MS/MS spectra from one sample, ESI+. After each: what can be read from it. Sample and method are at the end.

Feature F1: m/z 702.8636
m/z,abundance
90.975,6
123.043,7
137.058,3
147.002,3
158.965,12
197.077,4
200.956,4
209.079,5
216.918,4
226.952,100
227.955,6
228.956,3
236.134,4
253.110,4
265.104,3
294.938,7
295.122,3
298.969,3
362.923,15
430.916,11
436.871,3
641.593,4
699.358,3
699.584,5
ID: Likely salt cluster ion: C7H14O21P2Na9+. tR 12.9 min.

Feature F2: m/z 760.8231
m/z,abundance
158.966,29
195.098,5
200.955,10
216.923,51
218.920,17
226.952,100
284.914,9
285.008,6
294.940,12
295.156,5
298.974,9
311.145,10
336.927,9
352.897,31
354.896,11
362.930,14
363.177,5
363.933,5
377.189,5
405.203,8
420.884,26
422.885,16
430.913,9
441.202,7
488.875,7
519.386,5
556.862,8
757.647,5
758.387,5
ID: Likely salt cluster ion: C10H10O20ClNa12+. tR 13.0 min.

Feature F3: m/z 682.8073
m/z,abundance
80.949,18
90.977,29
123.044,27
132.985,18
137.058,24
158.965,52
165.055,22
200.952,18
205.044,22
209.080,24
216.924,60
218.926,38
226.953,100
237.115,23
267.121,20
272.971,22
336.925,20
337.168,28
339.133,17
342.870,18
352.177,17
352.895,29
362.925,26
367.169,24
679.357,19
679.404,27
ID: Likely inorganic or metal-containing ion. A better scan would help confirm this. tR 13.0 min.

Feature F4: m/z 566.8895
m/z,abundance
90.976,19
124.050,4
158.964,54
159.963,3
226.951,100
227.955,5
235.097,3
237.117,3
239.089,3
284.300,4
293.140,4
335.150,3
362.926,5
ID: Likely inorganic or metal-containing ion. tR 13.1 min.

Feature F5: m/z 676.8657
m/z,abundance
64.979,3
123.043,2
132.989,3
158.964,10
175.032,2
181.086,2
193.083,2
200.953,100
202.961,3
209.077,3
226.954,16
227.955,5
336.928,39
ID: Likely inorganic or metal-containing ion. tR 13.1 min.

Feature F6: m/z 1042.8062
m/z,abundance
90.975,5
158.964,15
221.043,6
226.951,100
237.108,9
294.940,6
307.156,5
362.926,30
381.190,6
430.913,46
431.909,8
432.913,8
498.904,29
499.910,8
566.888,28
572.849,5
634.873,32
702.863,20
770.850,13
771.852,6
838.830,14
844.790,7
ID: Likely salt cluster ion: C12H19O31P2Na14+. tR 13.1 min.

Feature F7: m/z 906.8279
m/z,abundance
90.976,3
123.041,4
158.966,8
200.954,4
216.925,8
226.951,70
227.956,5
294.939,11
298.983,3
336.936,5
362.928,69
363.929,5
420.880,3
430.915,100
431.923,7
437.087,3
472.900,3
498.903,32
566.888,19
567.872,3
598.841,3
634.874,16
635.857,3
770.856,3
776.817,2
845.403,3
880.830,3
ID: Likely salt cluster ion: C13H13O26Na14+. tR 13.2 min.

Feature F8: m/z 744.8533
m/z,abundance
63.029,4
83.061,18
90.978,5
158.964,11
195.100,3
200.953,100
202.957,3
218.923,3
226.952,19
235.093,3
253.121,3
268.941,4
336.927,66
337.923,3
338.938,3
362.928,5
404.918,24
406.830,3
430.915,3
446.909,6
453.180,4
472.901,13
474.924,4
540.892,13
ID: Likely salt cluster ion: C8H13O22PNa11+. tR 13.2 min.

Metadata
Species: Homo sapiens
Mass spectrometer: maXis
Study design: Stool and serum metabolomes of patients with inflammatory bowel disease (Crohn's disease, ulcerative colitis) and healthy controls were profiled by untargeted LC-MS/MS. The design compares disease groups and sample types to find molecular signatures of Crohn's disease location and severity.
Run details: clinical group: ulcerative colitis; material: feces
Data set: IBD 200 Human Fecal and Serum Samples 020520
